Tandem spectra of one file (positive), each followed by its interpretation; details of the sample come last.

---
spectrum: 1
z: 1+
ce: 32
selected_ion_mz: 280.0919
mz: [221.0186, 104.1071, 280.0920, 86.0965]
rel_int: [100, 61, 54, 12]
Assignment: Likely Glycero-3-phosphocholine, C[N+](C)(C)CCOP(=O)([O-])OCC(O)CO (C8H20NO6P, [M+Na]+). Class: Glycerophospholipids. Confidence 0.80. Observed at 38 s.
Ranked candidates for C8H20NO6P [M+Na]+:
  Glycero-3-phosphocholine, C[N+](C)(C)CCOP(=O)([O-])OCC(O)CO: 0.80
  none of these: 0.20
Peak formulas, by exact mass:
  280.0920 C8H20NNaO6P+ (precursor)
  221.0186 C5H11NaO6P+ (C3H9N lost)
  104.1071 C5H14NO+ choline
  86.0965 C5H12N+

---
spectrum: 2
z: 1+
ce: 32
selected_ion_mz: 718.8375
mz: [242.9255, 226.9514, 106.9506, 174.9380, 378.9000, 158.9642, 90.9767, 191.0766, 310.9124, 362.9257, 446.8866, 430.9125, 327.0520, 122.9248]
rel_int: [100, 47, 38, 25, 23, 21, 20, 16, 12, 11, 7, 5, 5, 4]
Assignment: Likely salt cluster ion: C10H10O20Na10K+. Confidence 0.83. Observed at 34 s.

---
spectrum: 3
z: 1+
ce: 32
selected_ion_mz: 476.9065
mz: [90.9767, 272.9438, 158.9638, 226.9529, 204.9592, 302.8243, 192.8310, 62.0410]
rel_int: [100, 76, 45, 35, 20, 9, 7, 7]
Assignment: Likely inorganic or metal-containing ion. Confidence 0.80. Observed at 34 s.

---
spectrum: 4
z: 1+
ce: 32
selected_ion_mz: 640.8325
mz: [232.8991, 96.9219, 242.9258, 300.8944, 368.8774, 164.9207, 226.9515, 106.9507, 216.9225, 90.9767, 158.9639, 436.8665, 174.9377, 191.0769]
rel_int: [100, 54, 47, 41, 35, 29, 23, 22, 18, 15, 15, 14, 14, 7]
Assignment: Likely inorganic or metal-containing ion. Confidence 0.80. Observed at 35 s.

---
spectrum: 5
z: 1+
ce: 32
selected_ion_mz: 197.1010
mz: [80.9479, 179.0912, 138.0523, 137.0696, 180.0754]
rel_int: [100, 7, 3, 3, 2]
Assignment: Ion formula C6H14N4NaO2+; adduct and structure open. A better scan would help confirm this. Much of the strong signal is not assigned to this ion. Observed at 36 s.

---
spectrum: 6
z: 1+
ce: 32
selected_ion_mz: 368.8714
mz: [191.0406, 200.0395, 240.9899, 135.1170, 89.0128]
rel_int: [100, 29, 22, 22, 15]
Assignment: Likely salt cluster ion: C4O4ClF6Na3K+. A better scan would help confirm this. Confidence 0.80. Observed at 37 s.

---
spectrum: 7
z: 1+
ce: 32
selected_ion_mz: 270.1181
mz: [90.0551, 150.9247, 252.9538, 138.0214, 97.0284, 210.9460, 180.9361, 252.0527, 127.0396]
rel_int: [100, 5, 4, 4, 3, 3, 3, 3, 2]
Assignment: Best ion formula, uncertain: C9H20NO8+. Another ion of the same compound would help confirm this. Confidence 0.79. Observed at 39 s.
Peak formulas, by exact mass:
  90.0551 C3H8NO2+

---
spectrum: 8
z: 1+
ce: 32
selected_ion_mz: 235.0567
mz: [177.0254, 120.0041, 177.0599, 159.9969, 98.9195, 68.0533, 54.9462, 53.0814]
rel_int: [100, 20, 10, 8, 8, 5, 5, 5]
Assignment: Ion formula C6H13KN4NaO2+; adduct and structure open. Another ion of the same compound would help confirm this. Much of the strong signal is not assigned to this ion. Observed at 36 s.

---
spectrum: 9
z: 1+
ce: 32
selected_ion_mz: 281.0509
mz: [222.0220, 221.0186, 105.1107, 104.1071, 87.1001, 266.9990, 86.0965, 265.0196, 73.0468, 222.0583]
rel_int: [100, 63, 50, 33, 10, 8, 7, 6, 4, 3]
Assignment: Likely metal adduct ion. Confidence 0.51. Observed at 38 s.

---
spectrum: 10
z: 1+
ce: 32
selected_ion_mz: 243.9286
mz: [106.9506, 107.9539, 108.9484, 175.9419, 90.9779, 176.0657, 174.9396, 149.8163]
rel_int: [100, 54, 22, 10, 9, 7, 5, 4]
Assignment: Likely inorganic or metal-containing ion. Confidence 0.80. Observed at 34 s.

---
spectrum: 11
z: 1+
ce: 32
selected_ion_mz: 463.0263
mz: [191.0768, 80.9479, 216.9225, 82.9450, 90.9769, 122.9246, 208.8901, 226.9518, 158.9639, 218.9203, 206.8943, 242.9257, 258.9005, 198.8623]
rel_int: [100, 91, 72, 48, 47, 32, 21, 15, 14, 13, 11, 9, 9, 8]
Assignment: Likely inorganic or metal-containing ion. Confidence 0.80. Observed at 35 s.

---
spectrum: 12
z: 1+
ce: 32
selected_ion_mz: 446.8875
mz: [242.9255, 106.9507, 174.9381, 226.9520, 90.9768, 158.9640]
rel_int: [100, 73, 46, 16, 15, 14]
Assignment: Likely inorganic or metal-containing ion. Confidence 0.80. Observed at 33 s.

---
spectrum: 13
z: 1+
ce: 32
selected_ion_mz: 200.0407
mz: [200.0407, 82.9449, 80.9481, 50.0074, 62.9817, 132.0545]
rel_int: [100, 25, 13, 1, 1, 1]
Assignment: Likely inorganic or metal-containing ion. Confidence 0.80. Observed at 36 s.

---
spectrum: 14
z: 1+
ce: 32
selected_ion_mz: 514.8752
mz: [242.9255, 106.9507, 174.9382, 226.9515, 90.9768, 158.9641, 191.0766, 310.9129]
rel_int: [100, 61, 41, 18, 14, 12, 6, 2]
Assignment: Likely inorganic or metal-containing ion. Confidence 0.80. Observed at 34 s.

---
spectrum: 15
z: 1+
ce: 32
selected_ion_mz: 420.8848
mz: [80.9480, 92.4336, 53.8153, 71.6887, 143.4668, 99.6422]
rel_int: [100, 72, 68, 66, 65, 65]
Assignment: Likely inorganic or metal-containing ion. A better scan would help confirm this. Confidence 0.78. Observed at 37 s.

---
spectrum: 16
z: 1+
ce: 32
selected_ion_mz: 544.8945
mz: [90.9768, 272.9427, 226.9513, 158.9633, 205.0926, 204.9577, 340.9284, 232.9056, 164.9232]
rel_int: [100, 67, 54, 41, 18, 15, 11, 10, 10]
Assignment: Likely inorganic or metal-containing ion. Confidence 0.80. Observed at 34 s.

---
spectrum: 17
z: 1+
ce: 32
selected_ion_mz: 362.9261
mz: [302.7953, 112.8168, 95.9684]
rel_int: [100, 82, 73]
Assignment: Likely salt cluster ion: C5H5O10Na6+. A better scan would help confirm this. Confidence 0.92. Observed at 36 s.

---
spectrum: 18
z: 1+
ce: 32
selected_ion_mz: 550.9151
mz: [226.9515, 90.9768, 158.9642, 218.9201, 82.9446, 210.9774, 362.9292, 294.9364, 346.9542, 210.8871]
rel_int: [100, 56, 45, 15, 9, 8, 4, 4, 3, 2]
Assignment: Likely inorganic or metal-containing ion. Confidence 0.80. Observed at 35 s.

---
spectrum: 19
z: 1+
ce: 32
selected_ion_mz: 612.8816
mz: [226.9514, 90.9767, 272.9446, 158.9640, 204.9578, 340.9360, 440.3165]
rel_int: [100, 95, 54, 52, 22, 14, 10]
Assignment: Likely inorganic or metal-containing ion. Confidence 0.80. Observed at 34 s.

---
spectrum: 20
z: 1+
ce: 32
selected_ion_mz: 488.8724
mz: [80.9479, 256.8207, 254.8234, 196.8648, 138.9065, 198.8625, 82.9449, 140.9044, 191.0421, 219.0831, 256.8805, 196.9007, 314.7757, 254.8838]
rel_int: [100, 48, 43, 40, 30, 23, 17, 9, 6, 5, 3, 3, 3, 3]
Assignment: Likely inorganic or metal-containing ion. Confidence 0.80. Observed at 37 s.

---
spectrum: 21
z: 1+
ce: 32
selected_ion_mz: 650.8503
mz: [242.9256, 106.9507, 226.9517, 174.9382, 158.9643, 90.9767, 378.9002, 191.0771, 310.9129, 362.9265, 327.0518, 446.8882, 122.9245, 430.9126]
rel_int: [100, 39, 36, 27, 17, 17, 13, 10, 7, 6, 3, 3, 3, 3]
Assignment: Likely inorganic or metal-containing ion. Confidence 0.80. Observed at 35 s.

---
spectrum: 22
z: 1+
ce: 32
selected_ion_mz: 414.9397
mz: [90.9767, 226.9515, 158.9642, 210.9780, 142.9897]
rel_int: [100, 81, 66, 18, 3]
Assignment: Likely inorganic or metal-containing ion. Confidence 0.80. Observed at 34 s.

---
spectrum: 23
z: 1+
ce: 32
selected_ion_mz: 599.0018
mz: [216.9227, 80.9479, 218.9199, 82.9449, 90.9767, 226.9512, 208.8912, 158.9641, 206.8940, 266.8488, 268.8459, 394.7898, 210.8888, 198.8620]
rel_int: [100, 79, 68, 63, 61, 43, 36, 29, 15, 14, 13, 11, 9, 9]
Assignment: Likely inorganic or metal-containing ion. Confidence 0.80. Observed at 36 s.

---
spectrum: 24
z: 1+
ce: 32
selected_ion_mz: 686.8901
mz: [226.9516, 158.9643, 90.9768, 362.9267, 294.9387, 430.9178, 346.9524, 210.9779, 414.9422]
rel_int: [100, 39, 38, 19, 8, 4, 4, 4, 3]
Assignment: Likely inorganic or metal-containing ion. Confidence 0.80. Observed at 35 s.

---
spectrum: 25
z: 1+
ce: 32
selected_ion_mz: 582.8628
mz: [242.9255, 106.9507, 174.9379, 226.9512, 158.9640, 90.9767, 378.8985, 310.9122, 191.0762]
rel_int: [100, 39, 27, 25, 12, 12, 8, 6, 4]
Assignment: Likely inorganic or metal-containing ion. Confidence 0.80. Observed at 34 s.

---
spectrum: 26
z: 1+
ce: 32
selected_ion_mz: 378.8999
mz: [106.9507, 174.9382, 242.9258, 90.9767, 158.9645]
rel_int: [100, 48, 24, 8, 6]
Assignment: Likely inorganic or metal-containing ion. Confidence 0.80. Observed at 34 s.

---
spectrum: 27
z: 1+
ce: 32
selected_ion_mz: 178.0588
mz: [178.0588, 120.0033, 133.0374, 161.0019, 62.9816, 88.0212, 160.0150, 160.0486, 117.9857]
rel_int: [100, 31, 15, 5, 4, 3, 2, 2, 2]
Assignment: Ion formula C6H9N3NaO2+; adduct and structure open. A better scan would help confirm this. Observed at 37 s.

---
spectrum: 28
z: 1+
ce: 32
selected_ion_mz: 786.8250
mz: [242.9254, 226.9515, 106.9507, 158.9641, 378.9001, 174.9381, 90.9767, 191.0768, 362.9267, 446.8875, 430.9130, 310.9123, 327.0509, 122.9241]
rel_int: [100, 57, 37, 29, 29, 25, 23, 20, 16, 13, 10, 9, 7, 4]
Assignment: Likely salt cluster ion: C11H7O18F6Na9K+. Confidence 0.91. Observed at 34 s.

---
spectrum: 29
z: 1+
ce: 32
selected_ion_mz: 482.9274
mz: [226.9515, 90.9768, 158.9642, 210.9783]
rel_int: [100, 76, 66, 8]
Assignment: Likely inorganic or metal-containing ion. Confidence 0.80. Observed at 34 s.

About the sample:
Organism or sample type: Homo sapiens
Mass spectrometer: Thermo Q Exactive HF-X Orbitrap
Study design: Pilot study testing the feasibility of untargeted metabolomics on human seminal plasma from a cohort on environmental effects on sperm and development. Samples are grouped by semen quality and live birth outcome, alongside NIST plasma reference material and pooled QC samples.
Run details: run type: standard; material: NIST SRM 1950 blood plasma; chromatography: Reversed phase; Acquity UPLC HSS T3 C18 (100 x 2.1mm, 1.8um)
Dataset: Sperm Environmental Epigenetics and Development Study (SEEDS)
